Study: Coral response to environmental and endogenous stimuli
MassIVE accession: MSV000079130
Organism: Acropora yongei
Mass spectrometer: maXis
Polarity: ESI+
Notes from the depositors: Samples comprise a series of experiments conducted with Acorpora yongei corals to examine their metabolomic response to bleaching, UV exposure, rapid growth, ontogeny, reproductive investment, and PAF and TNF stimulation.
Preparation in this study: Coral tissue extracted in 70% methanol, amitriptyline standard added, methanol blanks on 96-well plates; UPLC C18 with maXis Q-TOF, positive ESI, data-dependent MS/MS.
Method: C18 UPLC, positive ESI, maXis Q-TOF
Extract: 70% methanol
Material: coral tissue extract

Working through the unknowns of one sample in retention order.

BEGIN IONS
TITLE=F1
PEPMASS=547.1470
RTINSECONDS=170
104.0520 207
104.1332 173
127.0479 537
129.1005 173 C6H13N2O+
133.0627 204
136.0602 160 C4H10NO4+
157.0597 207 C6H9N2O3+
197.0176 235 C7H5N2O5+
205.0906 160
207.0781 472
225.0857 999 C10H13N2O4+
226.0945 160
233.0629 200
236.1631 150
237.1213 187
268.1180 211
279.1657 153 C10H23N4O5+
298.8983 187
305.0437 200
315.9671 197
317.1746 150
323.0663 166
327.9975 160 C10H7N3O8P+
330.1130 204
359.2097 228
396.1459 177
409.1400 146
431.8774 153
435.1592 166
442.0194 200
451.2893 166
454.9452 153
469.7078 160
493.2523 197
527.1918 156
532.9605 184
END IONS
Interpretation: Tentative composition C20H28N4O12P+.
Chance of each structure for C20H27N4O12P [M+H]+: Cc1cn(C2CC(O)C(COP(=O)(O)OC3CC(n4cc(C)c(=O)[nH]c4=O)OC3CO)O2)c(=O)[nH]c1=O 0.38 | other 0.62

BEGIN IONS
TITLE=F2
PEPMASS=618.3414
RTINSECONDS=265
107.9627 100
134.9819 111
143.0839 113 C11H11+
173.1262 131
179.1001 103
184.0728 999 C5H15NO4P+
185.0724 94
218.1575 133
246.0261 107
251.1185 88
254.0918 142
258.1142 103 C15H16NO3+
262.1553 125 C12H25NO3P+
265.1412 98 C15H21O4+
267.1183 92 C21H15+
285.1124 86
291.1524 94
297.1083 90 C11H22O7P+
338.9762 100
351.1644 123
351.2241 142
353.2073 105 C16H34O6P+
363.9626 109
393.9662 107
408.8460 107
411.3487 121 C25H47O4+
424.1942 127
440.9738 131
444.8690 90
469.8240 100
475.7437 105
527.3424 94
599.3250 92
600.3170 92
616.3305 113
618.3420 98 precursor
END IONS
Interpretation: Tentative composition C30H53NO10P+.

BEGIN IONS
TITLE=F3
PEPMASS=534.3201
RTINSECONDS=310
103.0557 115 C8H7+
125.0023 88
141.0961 86
155.0659 124
170.9000 120
179.0284 131
184.0737 999
185.0753 108
187.0108 86
187.0897 115
190.0220 97
202.0638 99
221.0805 122 C12H13O4+
222.8981 113
223.0942 138 C12H15O4+
278.1693 90
285.1262 122
322.8174 99
333.9972 102
353.1554 133
355.1628 97
356.8526 113
358.3693 149
366.2332 88
370.3771 133
400.3361 113
414.7994 93
420.2281 86 C23H35NO4P+ loss of C3H14O4
435.2467 102 C21H40O7P+ loss of C5H9NO
446.1044 122
449.3047 142 C23H46O6P+ loss of C3H3NO2
478.2783 118
487.1544 118
491.0715 127
525.2839 102
530.1573 120
END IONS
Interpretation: Tentative composition C26H49NO8P+.

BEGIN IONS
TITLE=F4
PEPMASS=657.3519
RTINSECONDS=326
97.0274 332 C5H5O2+
103.0395 201 C4H7O3+
109.0249 146
115.0426 186
117.0514 141
121.1021 229 C9H13+
127.0373 264 C6H7O3+
133.0605 141
133.1001 204 C10H13+
145.0520 298
145.1025 223 C11H13+
147.1150 225 C11H15+
149.1377 161
159.1147 311
161.1317 268 C12H17+
163.0579 146
170.1073 144
173.1308 238 C13H17+
175.1473 217 C13H19+
176.1455 139
178.1310 148
215.1768 148 C16H23+
229.0728 141 C10H13O6+
229.2001 264
231.2030 186
241.0726 156 C11H13O6+
241.1995 208
259.2129 148
331.2234 238 C21H31O3+
333.2416 999 C21H33O3+
334.2436 270
338.0940 154
361.2179 139
387.2054 221 C19H31O8+
429.2717 146 C19H41O10+
657.3524 171 precursor
END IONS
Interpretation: Tentative composition C33H53O13+.
Chance of each structure for C33H52O13 [M+H]+: CC(=O)C1=CCC2C3CCC4CC(OC5OC(CO)C(OC6OC(CO)C(O)C(O)C6O)C(O)C5O)C(O)CC4(C)C3CCC12C 0.14 | C=C1CC23CCC4C(C)(C(=O)OC5OC(CO)C(O)C(O)C5O)CCCC4(C)C2CCC1(OCC1OC(CO)C(O)C(O)C1O)C3 0.03 | other 0.83

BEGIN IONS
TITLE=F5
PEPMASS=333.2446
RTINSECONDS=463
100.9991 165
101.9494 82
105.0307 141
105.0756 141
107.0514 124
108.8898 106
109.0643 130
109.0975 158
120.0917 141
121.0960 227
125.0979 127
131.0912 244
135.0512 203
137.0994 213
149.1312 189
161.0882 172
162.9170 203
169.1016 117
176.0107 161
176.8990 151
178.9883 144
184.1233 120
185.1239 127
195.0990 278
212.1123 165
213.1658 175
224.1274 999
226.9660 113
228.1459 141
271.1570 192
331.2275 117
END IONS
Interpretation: Tentative composition C21H33O3+. A better scan would help confirm this. Some main peaks are unassigned, so the spectrum may be mixed.
